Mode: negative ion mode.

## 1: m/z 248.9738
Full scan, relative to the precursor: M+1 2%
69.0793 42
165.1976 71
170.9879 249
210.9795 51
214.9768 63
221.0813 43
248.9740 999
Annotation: Reads as inorganic or metal-containing ion. Estimated probability 0.80. Retention time: 13.6 min. Collision energy 30.

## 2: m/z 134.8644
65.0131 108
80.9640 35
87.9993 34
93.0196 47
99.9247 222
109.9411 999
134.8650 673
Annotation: Reads as inorganic or metal-containing ion. Estimated probability 0.80. The spectrum may be mixed. Retention time: 13.6 min. Collision energy 30.

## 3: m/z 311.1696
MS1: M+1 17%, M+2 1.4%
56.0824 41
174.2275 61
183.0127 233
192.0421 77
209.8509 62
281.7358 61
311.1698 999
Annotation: Ion formula probably C17H27O3S-. A better scan would help confirm this. Retention time: 13.6 min. Collision energy 30.

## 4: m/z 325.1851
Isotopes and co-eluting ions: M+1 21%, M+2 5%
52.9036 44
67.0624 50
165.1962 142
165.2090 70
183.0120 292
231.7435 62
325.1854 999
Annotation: Ion formula probably C18H29O3S-. A better scan would help confirm this. Retention time: 13.6 min. Collision energy 30.

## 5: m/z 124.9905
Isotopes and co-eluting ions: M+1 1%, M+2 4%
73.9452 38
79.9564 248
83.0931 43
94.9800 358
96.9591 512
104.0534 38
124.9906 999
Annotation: Reads as inorganic or metal-containing ion. Estimated probability 0.80. Retention time: 13.6 min. Collision energy 30.

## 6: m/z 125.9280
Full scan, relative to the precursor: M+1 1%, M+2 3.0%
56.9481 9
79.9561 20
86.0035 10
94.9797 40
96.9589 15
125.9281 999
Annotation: Reads as inorganic or metal-containing ion. Estimated probability 0.65. Retention time: 13.6 min. Collision energy 30.

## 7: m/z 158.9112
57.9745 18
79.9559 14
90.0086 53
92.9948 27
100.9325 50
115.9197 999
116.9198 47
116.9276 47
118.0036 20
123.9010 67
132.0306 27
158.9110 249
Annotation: Reads as inorganic or metal-containing ion. Estimated probability 0.80. The spectrum may be mixed. Retention time: 13.6 min. Collision energy 30.

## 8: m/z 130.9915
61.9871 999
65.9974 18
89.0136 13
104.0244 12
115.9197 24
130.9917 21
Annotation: Reads as inorganic or metal-containing ion. A better scan would help confirm this. Estimated probability 0.70. Retention time: 13.6 min. Collision energy 30.

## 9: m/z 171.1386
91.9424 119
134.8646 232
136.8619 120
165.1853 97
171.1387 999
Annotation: Ion formula probably C10H19O2-. The spectrum may be mixed. Retention time: 13.6 min. Collision energy 30.

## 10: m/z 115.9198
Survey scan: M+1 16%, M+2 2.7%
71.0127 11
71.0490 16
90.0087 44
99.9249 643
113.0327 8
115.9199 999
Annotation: Reads as inorganic or metal-containing ion. Estimated probability 0.80. Retention time: 13.6 min. Collision energy 30.

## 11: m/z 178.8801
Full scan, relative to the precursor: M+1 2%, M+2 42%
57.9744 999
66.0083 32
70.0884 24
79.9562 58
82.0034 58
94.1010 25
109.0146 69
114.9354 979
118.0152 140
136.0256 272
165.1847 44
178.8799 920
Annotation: Reads as inorganic or metal-containing ion. Estimated probability 0.80. Retention time: 13.6 min. Collision energy 30.

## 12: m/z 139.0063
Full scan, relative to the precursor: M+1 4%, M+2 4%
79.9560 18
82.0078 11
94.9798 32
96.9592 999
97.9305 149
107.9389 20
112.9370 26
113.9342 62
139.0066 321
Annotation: Likely formula C3H8O4S ([M-H]-, ion C3H7O4S-). Retention time: 13.6 min. Collision energy 30.

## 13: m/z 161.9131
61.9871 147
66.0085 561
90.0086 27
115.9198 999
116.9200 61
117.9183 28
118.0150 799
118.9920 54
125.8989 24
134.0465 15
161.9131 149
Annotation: Reads as inorganic or metal-containing ion. Estimated probability 0.80. The spectrum may be mixed. Retention time: 13.6 min. Collision energy 30.

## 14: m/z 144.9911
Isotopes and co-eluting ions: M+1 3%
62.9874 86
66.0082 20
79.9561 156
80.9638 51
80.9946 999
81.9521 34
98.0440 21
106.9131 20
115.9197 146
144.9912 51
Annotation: Reads as inorganic or metal-containing ion. Estimated probability 0.80. Retention time: 13.6 min. Collision energy 30.

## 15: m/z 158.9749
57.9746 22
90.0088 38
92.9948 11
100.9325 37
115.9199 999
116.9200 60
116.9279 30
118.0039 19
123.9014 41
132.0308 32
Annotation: Reads as inorganic or metal-containing ion. Estimated probability 0.80. The spectrum may be mixed. Retention time: 13.7 min. Collision energy 30.

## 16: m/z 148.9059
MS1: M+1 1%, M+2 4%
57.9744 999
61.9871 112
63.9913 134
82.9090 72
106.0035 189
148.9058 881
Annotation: Reads as inorganic or metal-containing ion. Estimated probability 0.80. Retention time: 13.7 min. Collision energy 30.

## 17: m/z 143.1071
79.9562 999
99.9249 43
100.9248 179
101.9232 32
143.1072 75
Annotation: Reads as inorganic or metal-containing ion. Estimated probability 0.80. The spectrum may be mixed. Retention time: 13.7 min. Collision energy 30.

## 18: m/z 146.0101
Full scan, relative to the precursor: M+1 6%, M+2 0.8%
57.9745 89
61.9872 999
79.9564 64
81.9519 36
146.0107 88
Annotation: Reads as inorganic or metal-containing ion. Estimated probability 0.80. Retention time: 13.7 min. Collision energy 30.

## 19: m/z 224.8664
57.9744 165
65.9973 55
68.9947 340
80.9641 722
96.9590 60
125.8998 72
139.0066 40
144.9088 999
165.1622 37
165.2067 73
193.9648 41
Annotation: Reads as inorganic or metal-containing ion. Estimated probability 0.80. Retention time: 13.7 min. Collision energy 30.

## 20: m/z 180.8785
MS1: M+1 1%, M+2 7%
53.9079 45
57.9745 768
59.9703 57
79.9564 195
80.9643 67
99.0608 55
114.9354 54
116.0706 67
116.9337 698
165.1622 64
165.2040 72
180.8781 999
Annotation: Reads as inorganic or metal-containing ion. Estimated probability 0.80. Retention time: 13.7 min. Collision energy 30.

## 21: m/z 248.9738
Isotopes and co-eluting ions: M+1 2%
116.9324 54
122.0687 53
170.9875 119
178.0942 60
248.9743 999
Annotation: Reads as inorganic or metal-containing ion. A better scan would help confirm this. Estimated probability 0.78. Retention time: 13.7 min. Collision energy 30.

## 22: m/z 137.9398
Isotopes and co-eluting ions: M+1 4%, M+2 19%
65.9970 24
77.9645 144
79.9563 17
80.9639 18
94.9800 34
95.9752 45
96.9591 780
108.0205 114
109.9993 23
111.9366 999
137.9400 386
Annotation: Reads as inorganic or metal-containing ion. Estimated probability 0.80. Retention time: 13.7 min. Collision energy 30.

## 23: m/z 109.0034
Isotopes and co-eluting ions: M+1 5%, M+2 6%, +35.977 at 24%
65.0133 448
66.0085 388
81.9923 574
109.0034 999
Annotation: Reads as inorganic or metal-containing ion. A better scan would help confirm this. Estimated probability 0.78. Retention time: 13.7 min. Collision energy 30.

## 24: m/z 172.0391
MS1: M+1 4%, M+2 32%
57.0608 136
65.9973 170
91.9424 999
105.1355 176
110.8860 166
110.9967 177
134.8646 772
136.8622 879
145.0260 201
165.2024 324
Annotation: Reads as inorganic or metal-containing ion. Estimated probability 0.80. Retention time: 13.7 min. Collision energy 30.

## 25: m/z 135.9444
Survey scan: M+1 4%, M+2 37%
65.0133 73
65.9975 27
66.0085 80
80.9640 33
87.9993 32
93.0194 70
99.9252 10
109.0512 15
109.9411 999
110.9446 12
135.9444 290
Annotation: Reads as inorganic or metal-containing ion. A better scan would help confirm this. Estimated probability 0.71. Retention time: 13.7 min. Collision energy 30.

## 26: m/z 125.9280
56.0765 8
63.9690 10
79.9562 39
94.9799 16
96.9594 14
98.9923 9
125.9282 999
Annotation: Reads as inorganic or metal-containing ion. A better scan would help confirm this. Estimated probability 0.78. Retention time: 13.7 min. Collision energy 30.

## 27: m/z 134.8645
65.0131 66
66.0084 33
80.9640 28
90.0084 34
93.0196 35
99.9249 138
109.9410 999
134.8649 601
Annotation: Reads as inorganic or metal-containing ion. Estimated probability 0.80. The spectrum may be mixed. Retention time: 13.7 min. Collision energy 30.

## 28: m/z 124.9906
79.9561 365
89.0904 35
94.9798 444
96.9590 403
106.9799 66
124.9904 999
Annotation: Reads as inorganic or metal-containing ion. Estimated probability 0.80. Retention time: 13.7 min. Collision energy 30.

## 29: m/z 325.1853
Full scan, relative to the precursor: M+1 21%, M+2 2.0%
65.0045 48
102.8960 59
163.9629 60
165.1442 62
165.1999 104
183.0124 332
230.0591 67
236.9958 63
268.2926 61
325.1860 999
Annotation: Ion formula probably C18H29O3S-. A better scan would help confirm this. Retention time: 13.7 min. Collision energy 30.

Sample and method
Species: Homo sapiens
Instrument: Thermo Q Exactive Orbitrap
Sample: method: negative mode, reversed phase; strain: 5637 bladder cancer cell line; time: 24 h; material: cultured cells; treatment: Hypoxia plus glucose restriction; sample source: 5637 cells
Data set: Multilevel Plasticity and Altered Glycosylation Drive Aggressiveness in Hypoxic and Glucose-Deprived Bladder Cancer Cells
